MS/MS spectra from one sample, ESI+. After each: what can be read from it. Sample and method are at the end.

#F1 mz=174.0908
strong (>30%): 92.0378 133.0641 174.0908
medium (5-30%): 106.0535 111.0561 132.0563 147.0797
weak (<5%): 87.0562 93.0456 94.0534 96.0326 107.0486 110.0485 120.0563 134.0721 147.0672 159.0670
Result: Mass differences fit HCN to 147.0797. By mass alone: 147.0672 C7H7N4+, 134.0721 C7H8N3+, 132.0563 C7H6N3+. Eluted at 8.2 min.

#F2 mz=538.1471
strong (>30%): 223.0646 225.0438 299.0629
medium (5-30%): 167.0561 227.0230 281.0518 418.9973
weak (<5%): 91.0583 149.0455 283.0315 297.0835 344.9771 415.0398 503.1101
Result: Reads as siloxane background ion. Confidence 0.95. Eluted at 8.3 min.

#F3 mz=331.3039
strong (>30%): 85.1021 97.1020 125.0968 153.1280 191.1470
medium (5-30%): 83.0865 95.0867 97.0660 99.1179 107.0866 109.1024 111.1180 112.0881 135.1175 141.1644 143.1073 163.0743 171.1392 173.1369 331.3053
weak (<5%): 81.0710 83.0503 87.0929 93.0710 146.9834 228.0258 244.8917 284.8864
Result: By mass alone: 141.1644 C10H21+, 125.0968 C8H13O+, 112.0881 C5H10N3+, 111.1180 C8H15+, 109.1024 C8H13+, 107.0866 C8H11+, 99.1179 C7H15+, 97.1020 C7H13+, 85.1021 C6H13+, 83.0865 C6H11+. Eluted at 8.4 min.

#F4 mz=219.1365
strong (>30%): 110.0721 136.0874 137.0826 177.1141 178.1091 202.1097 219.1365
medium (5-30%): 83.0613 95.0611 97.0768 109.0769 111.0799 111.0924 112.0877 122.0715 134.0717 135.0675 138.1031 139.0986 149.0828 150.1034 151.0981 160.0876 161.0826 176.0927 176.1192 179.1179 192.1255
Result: Tentative composition C10H15N6+. Confidence 0.74. Eluted at 8.4 min.
Peak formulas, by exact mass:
- m/z 83.0613 C4H7N2+
- m/z 95.0611 C5H7N2+
- m/z 97.0768 C5H9N2+
- m/z 109.0769 C6H9N2+
- m/z 110.0721 C5H8N3+
- m/z 111.0924 C6H11N2+
- m/z 112.0877 C5H10N3+
- m/z 122.0715 C6H8N3+ loss of C4H7N3
- m/z 134.0717 C7H8N3+ loss of C3H7N3
- m/z 135.0675 C6H7N4+ loss of C4H8N2
- m/z 136.0874 C7H10N3+ loss of C3H5N3
- m/z 137.0826 C6H9N4+ loss of C4H6N2
- m/z 138.1031 C7H12N3+ loss of C3H3N3
- m/z 139.0986 C6H11N4+ loss of C4H4N2
- m/z 149.0828 C7H9N4+ loss of C3H6N2
- m/z 150.1034 C8H12N3+ loss of C2H3N3
- m/z 151.0981 C7H11N4+ loss of C3H4N2
- m/z 160.0876 C9H10N3+ loss of CH5N3
- m/z 161.0826 C8H9N4+ loss of C2H6N2
- m/z 178.1091 C8H12N5+ loss of C2H3N
- m/z 192.1255 C9H14N5+ loss of HCN
- m/z 202.1097 C10H12N5+ loss of NH3
- m/z 219.1365 C10H15N6+ precursor

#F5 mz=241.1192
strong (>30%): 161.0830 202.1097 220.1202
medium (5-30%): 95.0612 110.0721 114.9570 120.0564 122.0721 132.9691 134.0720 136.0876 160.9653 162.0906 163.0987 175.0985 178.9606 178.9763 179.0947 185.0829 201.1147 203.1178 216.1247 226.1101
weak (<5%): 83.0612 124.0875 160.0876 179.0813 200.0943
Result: Tentative composition C10H14N6Na+. This ion alone may not settle the call. Confidence 0.54. Eluted at 8.4 min.
Peak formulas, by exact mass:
- m/z 83.0612 C4H7N2+
- m/z 95.0612 C5H7N2+
- m/z 110.0721 C5H8N3+
- m/z 120.0564 C6H6N3+
- m/z 122.0721 C6H8N3+
- m/z 124.0875 C6H10N3+
- m/z 134.0720 C7H8N3+
- m/z 136.0876 C7H10N3+
- m/z 160.0876 C9H10N3+ loss of CH4N3Na
- m/z 161.0830 C8H9N4+ loss of C2H5N2Na
- m/z 163.0987 C8H11N4+ loss of C2H3N2Na
- m/z 175.0985 C9H11N4+ loss of CH3N2Na
- m/z 185.0829 C10H9N4+ loss of H5N2Na
- m/z 200.0943 C10H10N5+ loss of H4NNa
- m/z 202.1097 C10H12N5+ loss of H2NNa

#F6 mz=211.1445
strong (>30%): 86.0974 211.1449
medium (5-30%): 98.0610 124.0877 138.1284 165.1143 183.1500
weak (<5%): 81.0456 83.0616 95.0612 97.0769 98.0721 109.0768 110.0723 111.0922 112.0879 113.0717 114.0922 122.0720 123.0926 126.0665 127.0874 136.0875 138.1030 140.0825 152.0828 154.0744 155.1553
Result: Tentative composition C11H19N2O2+. Confidence 0.76. Eluted at 8.4 min.
Peak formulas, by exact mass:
- m/z 81.0456 C4H5N2+
- m/z 83.0616 C4H7N2+
- m/z 86.0974 C5H12N+
- m/z 97.0769 C5H9N2+
- m/z 98.0610 C5H8NO+
- m/z 109.0768 C6H9N2+
- m/z 111.0922 C6H11N2+
- m/z 114.0922 C6H12NO+ loss of C5H7NO
- m/z 127.0874 C6H11N2O+ loss of C5H8O
- m/z 138.1284 C9H16N+ loss of C2H3NO2
- m/z 155.1553 C9H19N2+ loss of C2O2
- m/z 183.1500 C10H19N2O+ loss of CO
- m/z 211.1449 C11H19N2O2+ precursor

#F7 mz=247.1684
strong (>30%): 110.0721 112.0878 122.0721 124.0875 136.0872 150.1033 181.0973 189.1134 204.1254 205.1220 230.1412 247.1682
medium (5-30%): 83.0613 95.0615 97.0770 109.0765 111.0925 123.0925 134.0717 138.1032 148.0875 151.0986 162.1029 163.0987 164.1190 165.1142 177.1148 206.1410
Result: Tentative composition C12H19N6+. Confidence 0.75. Eluted at 8.4 min.
Peak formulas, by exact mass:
- m/z 83.0613 C4H7N2+
- m/z 95.0615 C5H7N2+
- m/z 97.0770 C5H9N2+
- m/z 109.0765 C6H9N2+
- m/z 110.0721 C5H8N3+
- m/z 111.0925 C6H11N2+
- m/z 112.0878 C5H10N3+
- m/z 122.0721 C6H8N3+
- m/z 123.0925 C7H11N2+
- m/z 124.0875 C6H10N3+
- m/z 134.0717 C7H8N3+
- m/z 136.0872 C7H10N3+
- m/z 138.1032 C7H12N3+
- m/z 148.0875 C8H10N3+ loss of C4H9N3
- m/z 150.1033 C8H12N3+ loss of C4H7N3
- m/z 151.0986 C7H11N4+ loss of C5H8N2
- m/z 162.1029 C9H12N3+ loss of C3H7N3
- m/z 163.0987 C8H11N4+ loss of C4H8N2
- m/z 164.1190 C9H14N3+ loss of C3H5N3
- m/z 165.1142 C8H13N4+ loss of C4H6N2
- m/z 204.1254 C10H14N5+ loss of C2H5N
- m/z 206.1410 C10H16N5+ loss of C2H3N
- m/z 230.1412 C12H16N5+ loss of NH3
- m/z 247.1682 C12H19N6+ precursor

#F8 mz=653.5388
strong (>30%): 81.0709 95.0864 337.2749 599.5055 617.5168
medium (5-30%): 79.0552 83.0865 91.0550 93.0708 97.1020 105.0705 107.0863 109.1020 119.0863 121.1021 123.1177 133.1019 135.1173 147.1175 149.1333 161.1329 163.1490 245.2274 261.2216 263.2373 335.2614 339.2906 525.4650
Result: Tentative composition C39H73O7+. Eluted at 8.4 min.
Peak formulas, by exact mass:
- m/z 79.0552 C6H7+
- m/z 81.0709 C6H9+
- m/z 83.0865 C6H11+
- m/z 91.0550 C7H7+
- m/z 93.0708 C7H9+
- m/z 95.0864 C7H11+
- m/z 97.1020 C7H13+
- m/z 105.0705 C8H9+
- m/z 107.0863 C8H11+
- m/z 109.1020 C8H13+
- m/z 119.0863 C9H11+
- m/z 121.1021 C9H13+
- m/z 123.1177 C9H15+
- m/z 133.1019 C10H13+
- m/z 135.1173 C10H15+
- m/z 147.1175 C11H15+
- m/z 149.1333 C11H17+
- m/z 161.1329 C12H17+
- m/z 163.1490 C12H19+
- m/z 245.2274 C18H29+
- m/z 337.2749 C21H37O3+
- m/z 339.2906 C21H39O3+
- m/z 599.5055 C39H67O4+ loss of 3 H2O
- m/z 617.5168 C39H69O5+ loss of 2 H2O

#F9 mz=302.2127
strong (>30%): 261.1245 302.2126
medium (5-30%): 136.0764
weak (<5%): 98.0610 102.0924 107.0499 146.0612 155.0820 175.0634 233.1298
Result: By mass alone: 136.0764 C8H10NO+, 107.0499 C7H7O+, 98.0610 C5H8NO+. Often a marker: 136.0764 (tyrosine immonium); isomers are possible. Eluted at 8.4 min.

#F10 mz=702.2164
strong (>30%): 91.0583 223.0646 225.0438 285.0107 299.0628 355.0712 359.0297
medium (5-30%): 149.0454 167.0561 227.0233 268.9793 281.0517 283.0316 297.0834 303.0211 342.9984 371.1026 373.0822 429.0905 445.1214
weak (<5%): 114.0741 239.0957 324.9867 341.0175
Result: Reads as siloxane background ion. Confidence 0.95. Eluted at 8.5 min.

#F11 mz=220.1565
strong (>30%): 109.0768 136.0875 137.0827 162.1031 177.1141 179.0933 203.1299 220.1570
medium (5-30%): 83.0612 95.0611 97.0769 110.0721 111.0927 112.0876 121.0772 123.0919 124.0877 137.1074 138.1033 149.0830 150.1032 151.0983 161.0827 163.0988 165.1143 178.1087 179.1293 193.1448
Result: Tentative composition C11H18N5+. Confidence 0.52. Eluted at 8.5 min.
Peak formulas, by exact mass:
- m/z 83.0612 C4H7N2+
- m/z 95.0611 C5H7N2+
- m/z 97.0769 C5H9N2+
- m/z 109.0768 C6H9N2+
- m/z 110.0721 C5H8N3+
- m/z 111.0927 C6H11N2+
- m/z 112.0876 C5H10N3+
- m/z 121.0772 C7H9N2+ loss of C4H9N3
- m/z 123.0919 C7H11N2+ loss of C4H7N3
- m/z 124.0877 C6H10N3+ loss of C5H8N2
- m/z 136.0875 C7H10N3+ loss of C4H8N2
- m/z 137.0827 C6H9N4+ loss of C5H9N
- m/z 137.1074 C8H13N2+ loss of C3H5N3
- m/z 138.1033 C7H12N3+ loss of C4H6N2
- m/z 149.0830 C7H9N4+ loss of C4H9N
- m/z 150.1032 C8H12N3+ loss of C3H6N2
- m/z 151.0983 C7H11N4+ loss of C4H7N
- m/z 161.0827 C8H9N4+ loss of C3H9N
- m/z 162.1031 C9H12N3+ loss of C2H6N2
- m/z 163.0988 C8H11N4+ loss of C3H7N
- m/z 165.1143 C8H13N4+ loss of C3H5N
- m/z 179.1293 C9H15N4+ loss of C2H3N
- m/z 203.1299 C11H15N4+ loss of NH3
- m/z 220.1570 C11H18N5+ precursor

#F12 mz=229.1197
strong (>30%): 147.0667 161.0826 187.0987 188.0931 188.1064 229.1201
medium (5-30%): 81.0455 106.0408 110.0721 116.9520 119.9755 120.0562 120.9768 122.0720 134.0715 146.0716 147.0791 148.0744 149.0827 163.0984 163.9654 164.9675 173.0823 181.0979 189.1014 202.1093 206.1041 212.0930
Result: Tentative composition C11H13N6+. Confidence 0.57. Eluted at 8.5 min.
Peak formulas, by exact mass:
- m/z 81.0455 C4H5N2+
- m/z 106.0408 C5H4N3+
- m/z 110.0721 C5H8N3+
- m/z 120.0562 C6H6N3+
- m/z 122.0720 C6H8N3+
- m/z 134.0715 C7H8N3+ loss of C4H5N3
- m/z 146.0716 C8H8N3+ loss of C3H5N3
- m/z 147.0667 C7H7N4+ loss of C4H6N2
- m/z 147.0791 C8H9N3+•
- m/z 148.0744 C7H8N4+•
- m/z 149.0827 C7H9N4+ loss of C4H4N2
- m/z 161.0826 C8H9N4+ loss of C3H4N2
- m/z 163.0984 C8H11N4+ loss of C3H2N2
- m/z 173.0823 C9H9N4+ loss of C2H4N2
- m/z 187.0987 C10H11N4+ loss of CH2N2
- m/z 188.1064 C10H12N4+•
- m/z 189.1014 C9H11N5+•
- m/z 202.1093 C10H12N5+ loss of HCN
- m/z 229.1201 C11H13N6+ precursor

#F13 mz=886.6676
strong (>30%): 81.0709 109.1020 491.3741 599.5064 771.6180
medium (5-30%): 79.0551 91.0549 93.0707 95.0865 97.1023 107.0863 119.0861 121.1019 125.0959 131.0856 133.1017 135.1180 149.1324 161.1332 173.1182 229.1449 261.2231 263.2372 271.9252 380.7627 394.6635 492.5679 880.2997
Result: By mass alone: 173.1182 C9H17O3+, 161.1332 C12H17+, 135.1180 C10H15+, 133.1017 C10H13+, 121.1019 C9H13+, 119.0861 C9H11+, 109.1020 C8H13+, 107.0863 C8H11+, 97.1023 C7H13+, 95.0865 C7H11+, 93.0707 C7H9+, 91.0549 C7H7+, 81.0709 C6H9+, 79.0551 C6H7+. Eluted at 8.5 min.

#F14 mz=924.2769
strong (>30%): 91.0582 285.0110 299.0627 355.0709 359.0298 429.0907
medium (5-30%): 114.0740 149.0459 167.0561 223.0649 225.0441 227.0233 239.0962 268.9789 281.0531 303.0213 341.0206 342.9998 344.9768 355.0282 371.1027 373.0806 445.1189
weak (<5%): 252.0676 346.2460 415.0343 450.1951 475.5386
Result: Reads as siloxane background ion. Confidence 0.95. Eluted at 8.6 min.

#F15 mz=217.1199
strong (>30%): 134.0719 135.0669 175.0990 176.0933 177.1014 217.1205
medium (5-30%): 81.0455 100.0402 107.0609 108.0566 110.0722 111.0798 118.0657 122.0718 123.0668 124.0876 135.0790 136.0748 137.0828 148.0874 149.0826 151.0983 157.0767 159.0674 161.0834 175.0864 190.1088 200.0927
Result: Tentative composition C10H13N6+. Confidence 0.74. Eluted at 8.6 min.
Peak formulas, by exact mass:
- m/z 81.0455 C4H5N2+
- m/z 107.0609 C6H7N2+
- m/z 108.0566 C5H6N3+
- m/z 110.0722 C5H8N3+
- m/z 122.0718 C6H8N3+ loss of C4H5N3
- m/z 123.0668 C5H7N4+ loss of C5H6N2
- m/z 124.0876 C6H10N3+ loss of C4H3N3
- m/z 134.0719 C7H8N3+ loss of C3H5N3
- m/z 135.0669 C6H7N4+ loss of C4H6N2
- m/z 135.0790 C7H9N3+•
- m/z 136.0748 C6H8N4+•
- m/z 137.0828 C6H9N4+ loss of C4H4N2
- m/z 148.0874 C8H10N3+ loss of C2H3N3
- m/z 149.0826 C7H9N4+ loss of C3H4N2
- m/z 151.0983 C7H11N4+ loss of C3H2N2
- m/z 159.0674 C8H7N4+ loss of C2H6N2
- m/z 161.0834 C8H9N4+ loss of C2H4N2
- m/z 175.0864 C8H9N5+•
- m/z 175.0990 C9H11N4+ loss of CH2N2
- m/z 176.0933 C8H10N5+ loss of C2H3N
- m/z 177.1014 C8H11N5+•
- m/z 217.1205 C10H13N6+ precursor

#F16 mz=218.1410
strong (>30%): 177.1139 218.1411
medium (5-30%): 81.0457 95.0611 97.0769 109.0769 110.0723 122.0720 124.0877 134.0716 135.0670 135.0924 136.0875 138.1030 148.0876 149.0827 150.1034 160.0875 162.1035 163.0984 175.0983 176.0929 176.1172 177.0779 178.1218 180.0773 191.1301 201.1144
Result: Tentative composition C11H16N5+. This spectrum alone may not be enough to confirm it. Confidence 0.83. Eluted at 8.6 min.
Peak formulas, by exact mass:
- m/z 81.0457 C4H5N2+
- m/z 95.0611 C5H7N2+
- m/z 97.0769 C5H9N2+
- m/z 109.0769 C6H9N2+
- m/z 110.0723 C5H8N3+
- m/z 122.0720 C6H8N3+ loss of C5H8N2
- m/z 124.0877 C6H10N3+ loss of C5H6N2
- m/z 134.0716 C7H8N3+ loss of C4H8N2
- m/z 135.0670 C6H7N4+ loss of C5H9N
- m/z 135.0924 C8H11N2+ loss of C3H5N3
- m/z 136.0875 C7H10N3+ loss of C4H6N2
- m/z 138.1030 C7H12N3+ loss of C4H4N2
- m/z 148.0876 C8H10N3+ loss of C3H6N2
- m/z 149.0827 C7H9N4+ loss of C4H7N
- m/z 150.1034 C8H12N3+ loss of C3H4N2
- m/z 160.0875 C9H10N3+ loss of C2H6N2
- m/z 162.1035 C9H12N3+ loss of C2H4N2
- m/z 163.0984 C8H11N4+ loss of C3H5N
- m/z 175.0983 C9H11N4+ loss of C2H5N
- m/z 178.1218 C9H14N4+•
- m/z 191.1301 C10H15N4+ loss of HCN
- m/z 201.1144 C11H13N4+ loss of NH3
- m/z 218.1411 C11H16N5+ precursor

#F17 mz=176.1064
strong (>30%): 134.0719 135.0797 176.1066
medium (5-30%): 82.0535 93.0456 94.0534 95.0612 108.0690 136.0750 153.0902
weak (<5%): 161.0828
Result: By mass alone: 134.0719 C7H8N3+. Eluted at 8.6 min.

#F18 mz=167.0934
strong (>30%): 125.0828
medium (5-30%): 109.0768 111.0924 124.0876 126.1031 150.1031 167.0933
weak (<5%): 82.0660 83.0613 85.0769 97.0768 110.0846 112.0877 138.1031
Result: C7H11N4O+; most likely C7H10N4O as [M+H]+. No structure assigned. Likely class: Organonitrogen compounds. Confidence 0.90. Eluted at 8.7 min.
Ranked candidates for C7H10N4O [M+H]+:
- CC(=O)Nc1nc(C)nc(C)n1 (in silico), p=9%
- CC(=O)Nc1nnc(C)c(C)n1 (in silico), p=5%
- N-(4-amino-2-methylpyrimidin-5-yl)acetamide, CC(=O)Nc1cnc(C)nc1N, p=4%
- not listed, p=82%
Peak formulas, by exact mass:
- m/z 85.0769 C4H9N2+ loss of C3H2N2O
- m/z 109.0768 C6H9N2+ loss of CH2N2O
- m/z 111.0924 C6H11N2+ loss of CN2O
- m/z 112.0877 C5H10N3+ loss of C2HNO
- m/z 124.0876 C6H10N3+ loss of HNCO
- m/z 125.0828 C5H9N4+ loss of C2H2O
- m/z 167.0933 C7H11N4O+ precursor

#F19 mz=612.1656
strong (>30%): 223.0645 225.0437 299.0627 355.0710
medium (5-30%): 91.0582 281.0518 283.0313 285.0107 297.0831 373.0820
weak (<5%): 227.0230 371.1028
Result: Reads as siloxane background ion. Confidence 0.95. Eluted at 8.7 min.

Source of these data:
Mass spectrometer: Q Exactive
Study design: Crude extracts of fungal and bacterial strains isolated from citrus trees under high citrus greening (HLB) pressure were profiled by LC-MS. All strains inhibited Liberibacter crescens in vitro. The design has no replicated comparison groups.
Run type: blank
Study: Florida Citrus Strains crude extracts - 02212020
